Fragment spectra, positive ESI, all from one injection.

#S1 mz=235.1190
[110.0713,189] <C5H8N3+ histidine immonium> | [118.0863,35] <C5H12NO2+> | [162.1027,51] <C9H12N3+ (loss of C2H3NO2)> | [166.0612,46] <C7H8N3O2+ (loss of C4H7N)> | [170.9143,32] | [188.9245,49] | [193.9300,125] | [207.1239,39] <C10H15N4O+ (loss of CO)> | [211.9407,97] | [235.1192,999] <C11H15N4O2+ precursor>
Result: Likely Cyclo(his-pro), O=C1C(Cc2cnc[nH]2)N=C(O)C2CCCN12 (C11H14N4O2, [M+H]+). Likely class: Carboxylic acids and derivatives. Retention time: 26 s.
Structure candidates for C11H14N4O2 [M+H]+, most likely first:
- Cyclo(his-pro), O=C1C(Cc2cnc[nH]2)N=C(O)C2CCCN12 0.75
- other 0.25

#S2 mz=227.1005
[84.0809,46] <C5H10N+> | [100.0759,151] <C5H10NO+> | [110.0715,29] | [152.0705,36] <C8H10NO2+ (loss of H6NNaO2)> | [169.1339,99] | [182.0789,510] <C7H13NNaO3+ (loss of CH3NO)> | [210.0753,155] | [210.1320,99] | [216.9908,73] | [227.1006,999] <C8H16N2NaO4+ precursor>
Result: Ion C8H16N2NaO4+, likely [M+Na]+ of C8H16N2O4; structure open. Likely class: Carboxylic acids and derivatives. This scan alone may not settle the call. Retention time: 30 s.
Structure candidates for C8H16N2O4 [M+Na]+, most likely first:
- N(6)-acetyl-N(6)-hydroxy-lysine, CC(=O)N(O)CCCCC(N)C(=O)O 0.32
- 6-(acetyloxyamino)-2-aminohexanoic acid, CC(=O)ONCCCCC(N)C(=O)O 0.03
- other 0.65

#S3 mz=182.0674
[81.0450,134] <C4H5N2+> | [121.0509,22] | [122.0713,164] | [126.0775,65] | [137.0458,37] | [154.0725,999] <C5H8N5O+ (loss of CO)> | [182.0674,765] <C6H8N5O2+ precursor>
Result: Ion C6H8N5O2+, likely [M+H]+ of C6H7N5O2; structure open. Retention time: 33 s.
Structure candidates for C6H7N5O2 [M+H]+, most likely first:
- 2-amino-4a,5,7,8-tetrahydropteridine-4,6-dione, NC1=NC(=O)C2NC(=O)CNC2=N1 0.17
- Nc1ncnc(NC=O)c1NC=O (in silico) 0.05
- Nc1nc(=O)c2c(c(=O)[nH]1)NCN2 0.04
- 2-amino-9-methyl-1,7-dihydropurine-6,8-dione, Cn1c(=O)[nH]c2c(=O)[nH]c(N)nc21 0.03
- other 0.71

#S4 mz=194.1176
[107.0492,30] <C7H7O+ (loss of C4H9NO)> | [135.0441,459] <C8H7O2+ (loss of C3H9N)> | [136.0617,10] | [163.0611,16] | [165.0647,129] | [176.0567,25] | [188.9249,29] | [194.1176,999] <C11H16NO2+ precursor>
Result: Composition C11H16NO2+; not identified further. This scan alone may not settle the call. Retention time: 36 s.

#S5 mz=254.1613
[125.0708,26] | [167.1180,60] <C9H15N2O+ (loss of C2H5N3O)> | [194.1290,135] <C10H16N3O+ (loss of CH4N2O)> | [195.1129,928] <C10H15N2O2+ (loss of CH5N3)> | [236.0776,20] | [237.1347,57] <C11H17N4O2+ (loss of NH3)> | [254.1613,999] <C11H20N5O2+ precursor>
Result: [M+H]+ of C11H19N5O2; a weak lead is Verpacamide A, NC(N)=NCCCC1NC(=O)C2CCCN2C1=O or something close to it. Likely class: Carboxylic acids and derivatives. Retention time: 43 s.
Structure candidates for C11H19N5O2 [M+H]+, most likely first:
- Verpacamide A, NC(N)=NCCCC1NC(=O)C2CCCN2C1=O 0.60
- other 0.40

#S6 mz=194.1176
[107.0493,31] <C7H7O+ (loss of C4H9NO)> | [135.0441,428] <C8H7O2+ (loss of C3H9N)> | [165.0646,145] | [166.0722,10] | [170.9141,13] | [170.9727,10] | [188.9247,21] | [194.1176,999] <C11H16NO2+ precursor>
Result: Composition C11H16NO2+; not identified further. This scan alone may not settle the call. Retention time: 46 s.

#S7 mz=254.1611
[90.9766,19] | [125.0713,32] | [167.1178,53] <C9H15N2O+ (loss of C2H5N3O)> | [194.1295,114] <C10H16N3O+ (loss of CH4N2O)> | [195.1129,889] <C10H15N2O2+ (loss of CH5N3)> | [212.9466,29] | [237.1348,44] <C11H17N4O2+ (loss of NH3)> | [254.1613,999] <C11H20N5O2+ precursor>
Result: [M+H]+ of C11H19N5O2; a weak lead is Verpacamide A, NC(N)=NCCCC1NC(=O)C2CCCN2C1=O or something close to it. Likely class: Carboxylic acids and derivatives. Retention time: 48 s.
Structure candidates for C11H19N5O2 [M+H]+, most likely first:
- Verpacamide A, NC(N)=NCCCC1NC(=O)C2CCCN2C1=O 0.60
- other 0.40

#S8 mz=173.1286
[113.1075,53] <C6H13N2+ (loss of C2H4O2)> | [114.0914,999] <C6H12NO+ (loss of C2H5NO)> | [122.0193,90] | [131.1180,567] <C6H15N2O+ (loss of C2H2O)> | [132.0035,31] | [150.0144,161] | [173.1286,140] <C8H17N2O2+ precursor>
Result: Likely N-(4-acetamidobutyl)acetamide, CC(=O)NCCCCNC(C)=O (C8H16N2O2, [M+H]+). Likely class: Carboxylic acids and derivatives. Retention time: 49 s.
Structure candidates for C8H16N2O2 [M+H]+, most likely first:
- N-(4-acetamidobutyl)acetamide, CC(=O)NCCCCNC(C)=O 0.76
- other 0.24

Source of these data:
Organism: Escherichia coli
Mass spectrometer: Q Exactive
Preparation in this study: Extracts of bacterial cultures analysed by LC-MS/MS on a Q Exactive for feature-based molecular networking.
Strain: Nissle
Title: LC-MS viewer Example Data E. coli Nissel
Keywords: LC-MS viewer, Feature-based Molecular Networking, Metabolomics, Test Data, KO Mutant, E. coli Nissel
